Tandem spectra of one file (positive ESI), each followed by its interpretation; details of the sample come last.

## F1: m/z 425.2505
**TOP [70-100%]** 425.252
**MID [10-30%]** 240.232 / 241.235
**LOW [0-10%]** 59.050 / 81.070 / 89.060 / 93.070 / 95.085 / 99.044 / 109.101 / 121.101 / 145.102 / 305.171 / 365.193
By mass alone: 145.102 C11H13+, 121.101 C9H13+, 109.101 C8H13+, 99.044 C5H7O2+, 95.085 C7H11+, 93.070 C7H9+, 89.060 C4H9O2+, 81.070 C6H9+, 59.050 C3H7O+. Retention time: 291 s.

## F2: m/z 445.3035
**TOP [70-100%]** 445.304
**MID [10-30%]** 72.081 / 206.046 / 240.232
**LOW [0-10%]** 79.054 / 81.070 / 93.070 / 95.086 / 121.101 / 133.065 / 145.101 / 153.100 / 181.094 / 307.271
Best ion formula, uncertain: C24H42N2NaO4+. (p = 0.63). Retention time: 292 s.
Peak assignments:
  72.081 C4H10N+
  79.054 C6H7+
  81.070 C6H9+
  93.070 C7H9+
  95.086 C7H11+
  121.101 C9H13+
  133.065 C9H9O+
  145.101 C11H13+
  153.100 C6H14N2NaO+
  181.094 C7H14N2NaO2+
  240.232 C15H30NO+
  307.271 C17H36N2NaO+ (C7H6O3 lost)
  445.304 C24H42N2NaO4+ precursor

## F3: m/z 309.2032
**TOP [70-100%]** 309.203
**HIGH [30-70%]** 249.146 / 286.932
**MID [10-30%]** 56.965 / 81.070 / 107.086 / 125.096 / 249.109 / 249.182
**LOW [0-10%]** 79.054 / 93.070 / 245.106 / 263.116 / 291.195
Mass differences fit C2H4O2 to 249.182. By mass alone: 107.086 C8H11+, 93.070 C7H9+, 81.070 C6H9+, 79.054 C6H7+. Retention time: 292 s.

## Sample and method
Source: Homo sapiens
MS platform: Q Exactive
Study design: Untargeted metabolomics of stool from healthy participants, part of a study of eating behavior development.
Sample: material: stool; extract: ethanol-water (9:1); method: C18 RP-UHPLC, Q Exactive, positive mode; clinical group: healthy
Title: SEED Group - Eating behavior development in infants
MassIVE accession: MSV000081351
